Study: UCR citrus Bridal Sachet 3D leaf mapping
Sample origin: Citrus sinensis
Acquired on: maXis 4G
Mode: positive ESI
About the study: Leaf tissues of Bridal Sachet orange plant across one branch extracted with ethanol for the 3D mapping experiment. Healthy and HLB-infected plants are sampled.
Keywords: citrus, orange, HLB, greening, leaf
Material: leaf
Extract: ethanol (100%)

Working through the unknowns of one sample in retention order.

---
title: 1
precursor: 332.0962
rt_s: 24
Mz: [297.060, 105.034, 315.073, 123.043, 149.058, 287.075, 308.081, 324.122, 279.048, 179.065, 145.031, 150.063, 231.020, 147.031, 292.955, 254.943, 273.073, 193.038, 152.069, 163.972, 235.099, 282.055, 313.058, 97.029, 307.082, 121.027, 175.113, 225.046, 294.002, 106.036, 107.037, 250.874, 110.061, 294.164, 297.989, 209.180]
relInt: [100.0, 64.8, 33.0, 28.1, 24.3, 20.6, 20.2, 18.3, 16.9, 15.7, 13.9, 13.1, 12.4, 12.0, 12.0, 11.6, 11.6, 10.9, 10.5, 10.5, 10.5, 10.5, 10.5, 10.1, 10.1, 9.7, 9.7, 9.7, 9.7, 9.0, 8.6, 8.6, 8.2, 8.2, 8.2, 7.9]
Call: C13H18NO9+; most likely C13H14O9 as [M+NH4]+. No structure assigned. A better scan would help confirm this.
Ranked candidates for C13H14O9 [M+NH4]+: 2-benzoyloxy-3,4,5-trihydroxyhexanedioic acid, O=C(OC(C(=O)O)C(O)C(O)C(O)C(=O)O)c1ccccc1 (0.45); O=C(OC(C(O)C(=O)O)C(O)C(O)C(=O)O)c1ccccc1 (in silico) (0.04); not listed (0.51)
Peak formulas, by exact mass: 297.060 C13H13O8+ (H2O + NH3 lost); 287.075 C12H15O8+ (CH3NO lost); 279.048 C13H11O7+ (2 H2O + NH3 lost); 152.069 C8H10NO2+ (C5H8O7 lost); 149.058 C9H9O2+ (C4H9NO7 lost); 123.043 C7H7O2+; 121.027 C7H5O2+; 105.034 C7H5O+; 97.029 C5H5O2+

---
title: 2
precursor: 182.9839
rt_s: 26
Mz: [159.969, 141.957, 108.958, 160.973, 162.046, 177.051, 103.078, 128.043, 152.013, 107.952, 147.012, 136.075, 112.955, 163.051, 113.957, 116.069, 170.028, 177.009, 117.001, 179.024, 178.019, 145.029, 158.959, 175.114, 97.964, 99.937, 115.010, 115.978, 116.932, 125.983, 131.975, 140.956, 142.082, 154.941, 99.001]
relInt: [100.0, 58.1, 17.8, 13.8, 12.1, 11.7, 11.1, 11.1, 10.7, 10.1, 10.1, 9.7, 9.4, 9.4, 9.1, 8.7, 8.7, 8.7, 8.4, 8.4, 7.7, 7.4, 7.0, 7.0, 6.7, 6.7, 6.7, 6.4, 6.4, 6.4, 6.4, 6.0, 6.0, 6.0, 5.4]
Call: Reads as inorganic or metal-containing ion. A better scan would help confirm this.

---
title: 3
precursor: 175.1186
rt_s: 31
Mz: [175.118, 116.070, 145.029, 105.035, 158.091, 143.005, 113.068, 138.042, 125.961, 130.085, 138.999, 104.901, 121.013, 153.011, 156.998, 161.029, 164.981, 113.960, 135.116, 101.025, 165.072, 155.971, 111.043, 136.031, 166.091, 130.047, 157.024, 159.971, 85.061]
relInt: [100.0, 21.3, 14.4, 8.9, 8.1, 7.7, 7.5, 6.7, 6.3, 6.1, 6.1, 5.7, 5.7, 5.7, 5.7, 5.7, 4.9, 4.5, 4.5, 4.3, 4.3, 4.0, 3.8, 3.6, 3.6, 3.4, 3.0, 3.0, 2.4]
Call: Tentatively Arginine, NC(N)=NCCCC(N)C(=O)O (C6H14N4O2, [M+H]+).

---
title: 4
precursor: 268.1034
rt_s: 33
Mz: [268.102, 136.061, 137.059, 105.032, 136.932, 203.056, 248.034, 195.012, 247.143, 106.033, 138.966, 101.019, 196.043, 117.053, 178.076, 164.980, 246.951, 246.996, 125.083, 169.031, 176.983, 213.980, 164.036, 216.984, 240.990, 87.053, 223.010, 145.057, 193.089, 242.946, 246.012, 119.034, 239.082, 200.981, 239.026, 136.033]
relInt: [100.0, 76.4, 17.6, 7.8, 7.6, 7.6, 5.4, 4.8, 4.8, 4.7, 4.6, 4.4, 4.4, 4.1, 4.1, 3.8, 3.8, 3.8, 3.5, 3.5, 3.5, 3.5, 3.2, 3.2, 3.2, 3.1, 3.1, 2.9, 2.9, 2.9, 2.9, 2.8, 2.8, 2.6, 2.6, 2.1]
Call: C10H14N5O4+; most likely C10H13N5O4 as [M+H]+. No structure assigned.
Ranked candidates for C10H13N5O4 [M+H]+: Adenosine, Nc1ncnc2c1ncn2C1OC(CO)C(O)C1O (0.23); not listed (0.77)
Peak formulas, by exact mass: 268.102 precursor; 203.056 C9H7N4O2+ (CH7NO2 lost); 136.061 C5H6N5+ (C5H8O4 lost); 105.032 C7H5O+ (C3H9N5O3 lost)

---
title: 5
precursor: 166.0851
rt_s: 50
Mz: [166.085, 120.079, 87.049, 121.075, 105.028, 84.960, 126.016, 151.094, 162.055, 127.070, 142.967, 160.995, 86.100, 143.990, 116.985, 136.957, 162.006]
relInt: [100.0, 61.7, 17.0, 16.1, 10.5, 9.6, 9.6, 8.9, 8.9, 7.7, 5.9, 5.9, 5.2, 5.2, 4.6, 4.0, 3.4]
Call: Composition C9H12NO2+; not identified further. A better scan would help confirm this.

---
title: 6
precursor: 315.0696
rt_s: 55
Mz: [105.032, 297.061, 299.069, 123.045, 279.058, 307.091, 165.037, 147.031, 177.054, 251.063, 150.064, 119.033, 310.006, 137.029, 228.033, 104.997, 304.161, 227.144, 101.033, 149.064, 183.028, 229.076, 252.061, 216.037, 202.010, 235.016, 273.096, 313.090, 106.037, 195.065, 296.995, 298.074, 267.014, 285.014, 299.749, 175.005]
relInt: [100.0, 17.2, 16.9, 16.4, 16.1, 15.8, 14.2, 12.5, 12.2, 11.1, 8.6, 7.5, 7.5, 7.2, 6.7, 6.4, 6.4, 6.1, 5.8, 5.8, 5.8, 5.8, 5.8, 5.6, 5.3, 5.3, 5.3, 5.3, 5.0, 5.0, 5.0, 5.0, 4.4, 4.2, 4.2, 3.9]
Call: Tentatively 2-benzoyloxy-3,4,5-trihydroxyhexanedioic acid, O=C(OC(C(=O)O)C(O)C(O)C(O)C(=O)O)c1ccccc1 (C13H14O9, [M+H]+). A better scan would help confirm this.
Ranked candidates for C13H14O9 [M+H]+: 2-benzoyloxy-3,4,5-trihydroxyhexanedioic acid, O=C(OC(C(=O)O)C(O)C(O)C(O)C(=O)O)c1ccccc1 (0.59); not listed (0.41)
Peak formulas, by exact mass: 297.061 C13H13O8+ (H2O lost); 267.014 C11H7O8+ (C2H8O lost); 195.065 C10H11O4+ (C3H4O5 lost); 183.028 C8H7O5+ (C5H8O4 lost); 177.054 C10H9O3+ (C3H6O6 lost); 165.037 C5H9O6+ (C8H6O3 lost); 119.033 C4H7O4+ (C9H8O5 lost); 105.032 C7H5O+

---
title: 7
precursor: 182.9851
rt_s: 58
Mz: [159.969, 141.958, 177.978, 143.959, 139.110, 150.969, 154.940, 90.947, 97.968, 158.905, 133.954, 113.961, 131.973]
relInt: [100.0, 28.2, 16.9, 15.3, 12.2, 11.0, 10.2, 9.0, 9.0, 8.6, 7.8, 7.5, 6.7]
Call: Reads as inorganic or metal-containing ion.

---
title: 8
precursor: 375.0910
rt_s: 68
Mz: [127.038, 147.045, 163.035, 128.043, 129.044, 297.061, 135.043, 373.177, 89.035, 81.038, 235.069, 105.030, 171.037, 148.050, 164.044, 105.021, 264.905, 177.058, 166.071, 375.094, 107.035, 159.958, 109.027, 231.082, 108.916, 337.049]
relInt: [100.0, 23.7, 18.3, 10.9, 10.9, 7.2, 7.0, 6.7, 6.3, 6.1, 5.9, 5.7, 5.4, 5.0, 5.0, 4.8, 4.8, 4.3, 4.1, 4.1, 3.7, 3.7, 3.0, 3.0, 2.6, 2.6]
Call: C15H19O11+; most likely C15H18O11 as [M+H]+. No structure assigned. A better scan would help confirm this.
Ranked candidates for C15H18O11 [M+H]+: Cc1occc(=O)c1OC1OC(COC(=O)CC(=O)O)C(O)C(O)C1O (in silico) (0.18); not listed (0.82)
Peak formulas, by exact mass: 375.094 precursor; 297.061 C13H13O8+ (C2H6O3 lost); 147.045 C9H7O2+; 135.043 C8H7O2+; 127.038 C6H7O3+

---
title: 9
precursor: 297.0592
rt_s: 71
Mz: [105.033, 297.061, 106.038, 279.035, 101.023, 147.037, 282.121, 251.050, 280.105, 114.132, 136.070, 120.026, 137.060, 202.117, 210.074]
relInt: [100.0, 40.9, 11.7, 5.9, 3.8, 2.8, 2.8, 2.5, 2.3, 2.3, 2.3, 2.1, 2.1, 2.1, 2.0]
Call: C13H13O8+; most likely C13H12O8 as [M+H]+. No structure assigned. A better scan would help confirm this.
Ranked candidates for C13H12O8 [M+H]+: 2-(2-benzoyloxy-2-oxoethyl)-2-hydroxybutanedioic acid, O=C(O)CC(O)(CC(=O)OC(=O)c1ccccc1)C(=O)O (0.08); 2-benzoyloxypropane-1,2,3-tricarboxylic acid, O=C(O)CC(CC(=O)O)(OC(=O)c1ccccc1)C(=O)O (0.05); not listed (0.87)
Peak formulas, by exact mass: 297.061 precursor; 105.033 C7H5O+ (C6H8O7 lost)

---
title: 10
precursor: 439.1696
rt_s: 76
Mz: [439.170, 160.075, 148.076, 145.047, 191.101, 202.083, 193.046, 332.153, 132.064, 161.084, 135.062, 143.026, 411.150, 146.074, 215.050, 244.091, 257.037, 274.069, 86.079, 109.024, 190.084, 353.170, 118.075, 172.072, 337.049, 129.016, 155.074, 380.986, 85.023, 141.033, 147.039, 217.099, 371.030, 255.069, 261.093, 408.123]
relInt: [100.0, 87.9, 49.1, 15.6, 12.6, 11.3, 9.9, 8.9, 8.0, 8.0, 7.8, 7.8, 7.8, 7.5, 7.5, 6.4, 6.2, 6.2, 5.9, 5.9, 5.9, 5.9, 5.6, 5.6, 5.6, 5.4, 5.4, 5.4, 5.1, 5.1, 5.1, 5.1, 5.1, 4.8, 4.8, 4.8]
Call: C20H27N2O9+; most likely C20H26N2O9 as [M+H]+. No structure assigned. A better scan would help confirm this.
Ranked candidates for C20H26N2O9 [M+H]+: CNCCc1c[nH]c2ccc(OC3OC(COC(=O)CC(=O)O)C(O)C(O)C3O)cc12 (in silico) (0.16); not listed (0.84)
Peak formulas, by exact mass: 439.170 precursor; 353.170 C17H25N2O6+ (C3H2O3 lost); 274.069 C14H12NO5+ (C6H15NO4 lost); 261.093 C6H17N2O9+ (C14H10 lost); 257.037 C9H9N2O7+ (C11H18O2 lost); 255.069 C8H15O9+ (C12H12N2 lost); 217.099 C17H13+; 193.046 C5H9N2O6+; 191.101 C7H15N2O4+; 190.084 C11H12NO2+; 160.075 C10H10NO+; 148.076 C9H10NO+; 147.039 C4H7N2O4+; 145.047 C6H9O4+; 132.064 C5H10NO3+

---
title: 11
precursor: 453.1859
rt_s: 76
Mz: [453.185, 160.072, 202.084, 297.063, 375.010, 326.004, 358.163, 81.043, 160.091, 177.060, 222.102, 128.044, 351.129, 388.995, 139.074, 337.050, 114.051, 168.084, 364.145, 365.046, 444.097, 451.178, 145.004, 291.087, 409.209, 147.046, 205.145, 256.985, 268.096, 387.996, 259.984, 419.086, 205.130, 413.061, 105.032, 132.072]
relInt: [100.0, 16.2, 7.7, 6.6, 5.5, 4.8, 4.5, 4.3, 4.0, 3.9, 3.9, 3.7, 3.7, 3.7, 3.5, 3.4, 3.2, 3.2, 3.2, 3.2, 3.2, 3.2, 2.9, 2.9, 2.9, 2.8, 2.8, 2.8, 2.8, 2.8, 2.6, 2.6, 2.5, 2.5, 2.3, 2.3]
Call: Composition C21H29N2O9+; not identified further. A better scan would help confirm this.

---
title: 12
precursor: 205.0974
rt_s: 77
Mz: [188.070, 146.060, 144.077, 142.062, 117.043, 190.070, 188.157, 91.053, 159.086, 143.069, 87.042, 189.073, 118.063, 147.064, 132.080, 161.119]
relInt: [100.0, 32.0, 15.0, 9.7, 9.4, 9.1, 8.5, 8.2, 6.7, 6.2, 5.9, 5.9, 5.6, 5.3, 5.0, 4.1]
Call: Likely Tryptophan, NC(Cc1c[nH]c2ccccc12)C(=O)O (C11H12N2O2, [M+H]+). A better scan would help confirm this.
Ranked candidates for C11H12N2O2 [M+H]+: Tryptophan, NC(Cc1c[nH]c2ccccc12)C(=O)O (0.87); not listed (0.13)
Peak formulas, by exact mass: 188.070 C11H10NO2+ (NH3 lost); 146.060 C9H8NO+ (C2H5NO lost); 132.080 C9H10N+ (C2H3NO2 lost); 118.063 C8H8N+ (C3H5NO2 lost); 117.043 C7H5N2+ (C4H8O2 lost); 91.053 C7H7+ (C4H6N2O2 lost)

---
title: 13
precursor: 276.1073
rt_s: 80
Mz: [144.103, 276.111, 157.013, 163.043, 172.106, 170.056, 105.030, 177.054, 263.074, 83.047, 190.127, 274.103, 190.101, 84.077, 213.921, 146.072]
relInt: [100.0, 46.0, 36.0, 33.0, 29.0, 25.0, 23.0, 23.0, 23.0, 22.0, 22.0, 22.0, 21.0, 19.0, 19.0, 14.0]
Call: Ion formula probably C11H18NO7+. A better scan would help confirm this.

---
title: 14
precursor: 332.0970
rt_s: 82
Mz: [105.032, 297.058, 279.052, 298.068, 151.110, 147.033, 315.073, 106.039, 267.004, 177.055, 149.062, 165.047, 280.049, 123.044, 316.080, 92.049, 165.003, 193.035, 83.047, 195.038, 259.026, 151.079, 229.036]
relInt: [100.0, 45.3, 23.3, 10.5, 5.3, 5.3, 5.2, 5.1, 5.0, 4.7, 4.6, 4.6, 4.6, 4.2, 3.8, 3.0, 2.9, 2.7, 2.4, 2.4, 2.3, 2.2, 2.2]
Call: C13H18NO9+; most likely C13H14O9 as [M+NH4]+. No structure assigned. A better scan would help confirm this.
Ranked candidates for C13H14O9 [M+NH4]+: 2-benzoyloxy-3,4,5-trihydroxyhexanedioic acid, O=C(OC(C(=O)O)C(O)C(O)C(O)C(=O)O)c1ccccc1 (0.45); O=C(OC(C(O)C(=O)O)C(O)C(O)C(=O)O)c1ccccc1 (in silico) (0.04); not listed (0.51)
Peak formulas, by exact mass: 297.058 C13H13O8+ (H2O + NH3 lost); 177.055 C10H9O3+ (C3H9NO6 lost); 151.110 C10H15O+ (C3H3NO8 lost); 123.044 C7H7O2+; 105.032 C7H5O+

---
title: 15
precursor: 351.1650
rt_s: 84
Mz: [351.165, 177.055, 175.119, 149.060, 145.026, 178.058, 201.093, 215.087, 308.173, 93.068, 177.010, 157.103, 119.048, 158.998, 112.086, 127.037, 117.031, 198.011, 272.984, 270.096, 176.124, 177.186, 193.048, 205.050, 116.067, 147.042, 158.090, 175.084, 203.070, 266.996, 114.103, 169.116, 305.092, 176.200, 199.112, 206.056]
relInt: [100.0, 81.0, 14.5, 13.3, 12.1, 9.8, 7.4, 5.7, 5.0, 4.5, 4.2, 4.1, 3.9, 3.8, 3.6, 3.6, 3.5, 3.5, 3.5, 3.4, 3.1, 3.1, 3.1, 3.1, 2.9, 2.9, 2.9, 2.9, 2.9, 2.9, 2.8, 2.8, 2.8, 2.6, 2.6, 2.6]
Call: C16H23N4O5+; most likely C16H22N4O5 as [M+H]+. No structure assigned. A better scan would help confirm this.
Ranked candidates for C16H22N4O5 [M+H]+: COc1cc(C=CC(=O)NC(CCCNC(=N)N)C(=O)O)ccc1O (in silico) (0.08); COc1ccc(C=CC(=O)NC(CCCN=C(N)N)C(=O)O)cc1O (0.05); COc1cc(C=CC(=O)OC(=O)C(N)CCCN=C(N)N)ccc1O (0.03); not listed (0.84)
Peak formulas, by exact mass: 351.165 precursor; 177.055 C10H9O3+ (C6H14N4O2 lost); 175.119 C6H15N4O2+ (C10H8O3 lost); 149.060 C9H9O2+; 119.048 C8H7O+; 112.086 C5H10N3+; 93.068 C7H9+

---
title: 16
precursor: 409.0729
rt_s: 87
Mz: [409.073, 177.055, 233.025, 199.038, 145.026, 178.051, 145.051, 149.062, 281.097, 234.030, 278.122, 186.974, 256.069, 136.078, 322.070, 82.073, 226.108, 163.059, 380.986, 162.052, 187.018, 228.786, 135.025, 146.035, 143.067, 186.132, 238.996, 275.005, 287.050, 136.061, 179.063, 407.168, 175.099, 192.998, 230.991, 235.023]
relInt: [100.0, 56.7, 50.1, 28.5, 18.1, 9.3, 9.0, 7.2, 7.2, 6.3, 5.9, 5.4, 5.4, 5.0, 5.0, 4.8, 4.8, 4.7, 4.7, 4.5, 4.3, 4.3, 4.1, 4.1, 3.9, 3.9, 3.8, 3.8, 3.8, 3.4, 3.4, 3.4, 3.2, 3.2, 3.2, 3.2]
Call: Ion formula probably C16H18NaO11+.
Ranked candidates for C16H18O11 [M+Na]+: O-Feruloylgalactaric acid, COc1cc(C=CC(=O)OC(C(=O)O)C(O)C(O)C(O)C(=O)O)ccc1O (0.19); not listed (0.81)
Peak formulas, by exact mass: 409.073 precursor; 287.050 C13H12NaO6+ (C3H6O5 lost); 275.005 C9H7O10+ (C7H11NaO lost); 235.023 C11H7O6+ (C5H11NaO5 lost); 233.025 C6H10NaO8+ (C10H8O3 lost); 192.998 C5H5O8+; 177.055 C10H9O3+; 163.059 C6H11O5+; 145.051 C6H9O4+; 145.026 C7H6NaO2+; 143.067 C5H12NaO3+
